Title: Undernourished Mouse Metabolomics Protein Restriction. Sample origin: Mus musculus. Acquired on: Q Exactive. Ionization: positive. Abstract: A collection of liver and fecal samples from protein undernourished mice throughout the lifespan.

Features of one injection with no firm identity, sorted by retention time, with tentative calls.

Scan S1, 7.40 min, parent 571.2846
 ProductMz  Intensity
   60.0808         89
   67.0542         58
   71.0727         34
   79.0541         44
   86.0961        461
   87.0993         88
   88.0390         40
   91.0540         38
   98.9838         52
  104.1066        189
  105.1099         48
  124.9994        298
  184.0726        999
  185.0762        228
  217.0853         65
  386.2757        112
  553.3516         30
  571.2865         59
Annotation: A weak lead: LPS 22:6, C28H44NO9P, [M+H]+. What was isolated is the M+1 isotope of that ion.

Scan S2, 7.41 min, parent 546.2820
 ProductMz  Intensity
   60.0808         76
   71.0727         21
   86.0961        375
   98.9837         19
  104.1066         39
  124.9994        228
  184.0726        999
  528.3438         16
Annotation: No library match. Candidate ion formulas, none certain: C26H45NO9P+ (96% of fragment height); C31H41NNaO6+ (96% of fragment height). If right, neutral C26H44NO9P, [M+H]+. If C26H45NO9P+: peaks explained: 184.0726 C5H15NO4P+, 124.9994 C2H6O4P+, 86.0961 C5H12N+, 60.0808 C3H10N+.

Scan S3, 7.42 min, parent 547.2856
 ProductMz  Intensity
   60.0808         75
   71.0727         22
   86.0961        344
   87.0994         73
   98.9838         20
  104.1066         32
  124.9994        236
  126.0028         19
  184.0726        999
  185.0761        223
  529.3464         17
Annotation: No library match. Formula: undetermined. Fragments with one fitting formula: 86.0961 C5H12N+, 60.0808 C3H10N+.

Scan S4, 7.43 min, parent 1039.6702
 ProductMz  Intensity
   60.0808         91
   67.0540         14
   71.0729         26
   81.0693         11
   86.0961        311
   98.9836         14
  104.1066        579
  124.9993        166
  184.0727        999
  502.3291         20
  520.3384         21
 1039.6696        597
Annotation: Best ion formula, uncertain: C52H101N2O14P2+. Likely class: Glycerophospholipids.
Fragment ions: m/z 1039.6696 C52H101N2O14P2+ precursor; m/z 184.0727 C5H15NO4P+; m/z 124.9993 C2H6O4P+; m/z 104.1066 C5H14NO+; m/z 86.0961 C5H12N+; m/z 60.0808 C3H10N+

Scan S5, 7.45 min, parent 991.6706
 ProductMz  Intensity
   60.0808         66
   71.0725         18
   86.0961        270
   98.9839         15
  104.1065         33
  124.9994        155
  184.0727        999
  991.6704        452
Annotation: Best ion formula, uncertain: C48H101N2O14P2+.
Fragment ions: m/z 991.6704 C48H101N2O14P2+ precursor; m/z 184.0727 C5H15NO4P+; m/z 124.9994 C2H6O4P+; m/z 86.0961 C5H12N+; m/z 60.0808 C3H10N+

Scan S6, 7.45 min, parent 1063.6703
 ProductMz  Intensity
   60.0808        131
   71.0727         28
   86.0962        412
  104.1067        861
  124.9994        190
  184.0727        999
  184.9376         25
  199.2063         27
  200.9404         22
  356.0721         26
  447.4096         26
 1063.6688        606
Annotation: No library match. Formula: undetermined. Fragments with one fitting formula: 104.1067 C5H14NO+, 86.0962 C5H12N+, 60.0808 C3H10N+. Commonly read as 104.1067 (choline), though other structures fit.

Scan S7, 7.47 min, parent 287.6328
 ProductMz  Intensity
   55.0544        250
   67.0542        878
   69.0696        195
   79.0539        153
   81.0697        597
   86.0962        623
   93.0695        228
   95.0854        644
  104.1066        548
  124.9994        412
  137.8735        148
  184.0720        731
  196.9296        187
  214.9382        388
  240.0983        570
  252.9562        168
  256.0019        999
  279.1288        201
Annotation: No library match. Formula: undetermined. Fragments with one fitting formula: 86.0962 C5H12N+, 81.0697 C6H9+, 79.0539 C6H7+, 69.0696 C5H9+, 67.0542 C5H7+, 55.0544 C4H7+.

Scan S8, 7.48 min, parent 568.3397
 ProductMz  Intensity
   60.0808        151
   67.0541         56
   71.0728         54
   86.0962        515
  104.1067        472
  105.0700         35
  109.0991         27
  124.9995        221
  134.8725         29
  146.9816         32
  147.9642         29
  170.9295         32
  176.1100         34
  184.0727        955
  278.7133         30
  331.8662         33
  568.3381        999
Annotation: A weak lead: LPC 22:6, C30H50NO7P, [M+H]+.
Fragment ions: m/z 568.3381 C30H51NO7P+ precursor; m/z 184.0727 C5H15NO4P+; m/z 124.9995 C2H6O4P+; m/z 104.1067 C5H14NO+; m/z 86.0962 C5H12N+; m/z 67.0541 C5H7+; m/z 60.0808 C3H10N+

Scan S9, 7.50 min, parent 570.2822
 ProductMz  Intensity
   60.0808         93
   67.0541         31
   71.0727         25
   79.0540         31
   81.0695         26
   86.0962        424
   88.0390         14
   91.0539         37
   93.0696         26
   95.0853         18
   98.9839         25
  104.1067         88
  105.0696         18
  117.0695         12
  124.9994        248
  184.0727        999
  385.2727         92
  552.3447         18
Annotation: A weak lead: LPS 22:6, C28H44NO9P, [M+H]+. A better scan would help confirm this.
Fragment ions: m/z 385.2727 C25H37O3+; m/z 184.0727 C5H15NO4P+; m/z 124.9994 C2H6O4P+; m/z 104.1067 C5H14NO+; m/z 86.0962 C5H12N+; m/z 60.0808 C3H10N+

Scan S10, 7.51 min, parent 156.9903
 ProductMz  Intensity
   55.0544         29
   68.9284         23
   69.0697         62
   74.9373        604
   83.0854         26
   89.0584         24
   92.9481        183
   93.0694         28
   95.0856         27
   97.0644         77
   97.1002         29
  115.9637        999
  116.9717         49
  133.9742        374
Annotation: Likely inorganic or metal-containing ion.

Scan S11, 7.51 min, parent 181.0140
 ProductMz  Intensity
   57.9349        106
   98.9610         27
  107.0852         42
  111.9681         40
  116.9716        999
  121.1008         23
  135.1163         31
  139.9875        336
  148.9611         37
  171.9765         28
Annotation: Likely inorganic or metal-containing ion.

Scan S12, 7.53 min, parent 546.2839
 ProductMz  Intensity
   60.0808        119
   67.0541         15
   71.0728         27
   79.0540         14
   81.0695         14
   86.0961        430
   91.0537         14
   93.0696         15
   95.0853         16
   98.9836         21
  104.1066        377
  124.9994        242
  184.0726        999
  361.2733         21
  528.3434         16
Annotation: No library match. Formula: undetermined. Fragments with one fitting formula: 104.1066 C5H14NO+, 86.0961 C5H12N+, 60.0808 C3H10N+. Commonly read as 104.1066 (choline), though other structures fit.

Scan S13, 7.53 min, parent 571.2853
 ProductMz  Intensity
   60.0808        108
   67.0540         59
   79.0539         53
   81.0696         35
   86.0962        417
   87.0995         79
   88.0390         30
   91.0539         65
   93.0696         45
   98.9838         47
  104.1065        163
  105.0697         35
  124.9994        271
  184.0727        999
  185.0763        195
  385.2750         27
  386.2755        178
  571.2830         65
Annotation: A weak lead: LPS 22:6, C28H44NO9P, [M+H]+. What was isolated is the M+1 isotope of that ion.

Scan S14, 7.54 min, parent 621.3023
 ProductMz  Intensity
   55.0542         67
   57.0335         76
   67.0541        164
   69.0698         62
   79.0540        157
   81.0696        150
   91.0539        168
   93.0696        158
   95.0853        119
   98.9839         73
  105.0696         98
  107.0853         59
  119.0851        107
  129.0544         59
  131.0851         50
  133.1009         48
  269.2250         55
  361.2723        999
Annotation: A weak lead: LPI 20:4, C29H49O12P, [M+H]+.
Fragment ions: m/z 361.2723 C23H37O3+; m/z 269.2250 C20H29+; m/z 133.1009 C10H13+; m/z 131.0851 C10H11+; m/z 129.0544 C6H9O3+; m/z 119.0851 C9H11+; m/z 107.0853 C8H11+; m/z 105.0696 C8H9+; m/z 98.9839 H4O4P+; m/z 95.0853 C7H11+; m/z 93.0696 C7H9+; m/z 91.0539 C7H7+; m/z 81.0696 C6H9+; m/z 79.0540 C6H7+; m/z 69.0698 C5H9+; m/z 67.0541 C5H7+; m/z 57.0335 C3H5O+; m/z 55.0542 C4H7+

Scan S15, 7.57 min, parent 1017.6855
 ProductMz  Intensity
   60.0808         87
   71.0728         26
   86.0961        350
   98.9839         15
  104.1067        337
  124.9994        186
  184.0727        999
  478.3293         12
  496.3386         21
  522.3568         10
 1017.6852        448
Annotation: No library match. Formula: undetermined. Fragments with one fitting formula: 104.1067 C5H14NO+, 86.0961 C5H12N+, 60.0808 C3H10N+. Commonly read as 104.1067 (choline), though other structures fit.

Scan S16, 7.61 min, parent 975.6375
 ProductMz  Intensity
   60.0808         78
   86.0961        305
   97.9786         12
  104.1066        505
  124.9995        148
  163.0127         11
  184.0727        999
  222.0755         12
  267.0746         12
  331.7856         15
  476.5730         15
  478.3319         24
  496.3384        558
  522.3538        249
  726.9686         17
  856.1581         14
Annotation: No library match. Formula: undetermined. Fragments with one fitting formula: 104.1066 C5H14NO+, 86.0961 C5H12N+, 60.0808 C3H10N+. Commonly read as 104.1066 (choline), though other structures fit.

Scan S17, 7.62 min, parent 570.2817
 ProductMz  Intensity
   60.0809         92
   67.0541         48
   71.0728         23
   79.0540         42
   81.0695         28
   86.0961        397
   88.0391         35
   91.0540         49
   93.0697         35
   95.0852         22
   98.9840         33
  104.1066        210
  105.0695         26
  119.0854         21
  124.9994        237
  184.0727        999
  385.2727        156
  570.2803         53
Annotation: A weak lead: LPS 22:6, C28H44NO9P, [M+H]+. A better scan would help confirm this.
Fragment ions: m/z 570.2803 C28H45NO9P+ precursor; m/z 385.2727 C25H37O3+; m/z 184.0727 C5H15NO4P+; m/z 124.9994 C2H6O4P+; m/z 104.1066 C5H14NO+; m/z 91.0540 C7H7+; m/z 86.0961 C5H12N+; m/z 79.0540 C6H7+; m/z 67.0541 C5H7+; m/z 60.0809 C3H10N+

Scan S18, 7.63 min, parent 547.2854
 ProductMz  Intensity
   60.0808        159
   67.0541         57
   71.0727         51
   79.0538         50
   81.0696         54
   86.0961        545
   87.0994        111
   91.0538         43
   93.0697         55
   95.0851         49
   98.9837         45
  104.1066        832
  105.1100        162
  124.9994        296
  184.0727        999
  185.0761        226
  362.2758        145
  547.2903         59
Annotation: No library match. Formula: undetermined. Fragments with one fitting formula: 104.1066 C5H14NO+, 93.0697 C7H9+, 86.0961 C5H12N+, 81.0696 C6H9+, 67.0541 C5H7+, 60.0808 C3H10N+. Commonly read as 104.1066 (choline), though other structures fit.

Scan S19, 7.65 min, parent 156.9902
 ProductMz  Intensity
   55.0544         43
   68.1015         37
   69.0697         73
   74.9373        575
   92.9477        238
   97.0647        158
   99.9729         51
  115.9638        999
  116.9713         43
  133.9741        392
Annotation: Likely inorganic or metal-containing ion.

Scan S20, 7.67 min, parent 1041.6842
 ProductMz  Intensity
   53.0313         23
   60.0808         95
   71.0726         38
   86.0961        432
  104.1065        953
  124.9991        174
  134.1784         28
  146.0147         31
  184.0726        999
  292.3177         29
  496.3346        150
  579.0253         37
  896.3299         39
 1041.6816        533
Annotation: Likely formula C25H52NO7P ([2M+Na]+, ion C50H104N2NaO14P2+). This ion alone may not settle the call.
Fragment ions: m/z 1041.6816 C50H104N2NaO14P2+ precursor; m/z 104.1065 C5H14NO+; m/z 86.0961 C5H12N+; m/z 60.0808 C3H10N+

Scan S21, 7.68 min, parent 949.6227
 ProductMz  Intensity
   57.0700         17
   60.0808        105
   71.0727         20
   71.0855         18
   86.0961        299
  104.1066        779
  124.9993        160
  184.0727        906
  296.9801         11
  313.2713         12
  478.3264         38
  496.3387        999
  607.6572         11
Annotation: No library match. Formula: undetermined. Fragments with one fitting formula: 104.1066 C5H14NO+, 86.0961 C5H12N+, 60.0808 C3H10N+. Commonly read as 104.1066 (choline), though other structures fit.

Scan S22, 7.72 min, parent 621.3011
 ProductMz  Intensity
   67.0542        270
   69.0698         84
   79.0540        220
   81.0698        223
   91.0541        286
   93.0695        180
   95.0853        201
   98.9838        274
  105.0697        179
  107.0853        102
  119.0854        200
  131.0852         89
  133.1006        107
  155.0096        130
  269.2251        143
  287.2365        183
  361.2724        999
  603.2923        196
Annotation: A weak lead: LPI 20:4, C29H49O12P, [M+H]+.
Fragment ions: m/z 603.2923 C29H48O11P+; m/z 361.2724 C23H37O3+; m/z 287.2365 C20H31O+; m/z 269.2251 C20H29+; m/z 155.0096 C3H8O5P+; m/z 133.1006 C10H13+; m/z 131.0852 C10H11+; m/z 119.0854 C9H11+; m/z 107.0853 C8H11+; m/z 105.0697 C8H9+; m/z 98.9838 H4O4P+; m/z 95.0853 C7H11+; m/z 93.0695 C7H9+; m/z 91.0541 C7H7+; m/z 81.0698 C6H9+; m/z 79.0540 C6H7+; m/z 69.0698 C5H9+; m/z 67.0542 C5H7+

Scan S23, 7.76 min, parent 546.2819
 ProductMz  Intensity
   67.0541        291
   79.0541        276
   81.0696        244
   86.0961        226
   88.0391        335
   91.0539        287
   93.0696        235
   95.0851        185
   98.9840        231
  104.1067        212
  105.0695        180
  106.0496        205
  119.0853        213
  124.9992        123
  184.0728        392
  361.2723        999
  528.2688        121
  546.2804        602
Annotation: A weak lead: LPS 20:4, C26H44NO9P, [M+H]+.
Fragment ions: m/z 546.2804 C26H45NO9P+ precursor; m/z 528.2688 C26H43NO8P+; m/z 361.2723 C23H37O3+; m/z 184.0728 C5H15NO4P+; m/z 124.9992 C2H6O4P+; m/z 119.0853 C9H11+; m/z 106.0496 C3H8NO3+; m/z 105.0695 C8H9+; m/z 104.1067 C5H14NO+; m/z 98.9840 H4O4P+; m/z 95.0851 C7H11+; m/z 93.0696 C7H9+; m/z 91.0539 C7H7+; m/z 88.0391 C3H6NO2+; m/z 86.0961 C5H12N+; m/z 81.0696 C6H9+; m/z 79.0541 C6H7+; m/z 67.0541 C5H7+

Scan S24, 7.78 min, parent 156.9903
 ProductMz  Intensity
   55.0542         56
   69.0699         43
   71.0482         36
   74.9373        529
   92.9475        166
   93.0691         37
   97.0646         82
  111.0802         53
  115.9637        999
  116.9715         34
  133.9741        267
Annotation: Likely inorganic or metal-containing ion.

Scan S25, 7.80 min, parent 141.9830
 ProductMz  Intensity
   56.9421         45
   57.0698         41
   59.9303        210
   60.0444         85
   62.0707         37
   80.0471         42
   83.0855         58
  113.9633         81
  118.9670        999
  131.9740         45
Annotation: Likely inorganic or metal-containing ion.
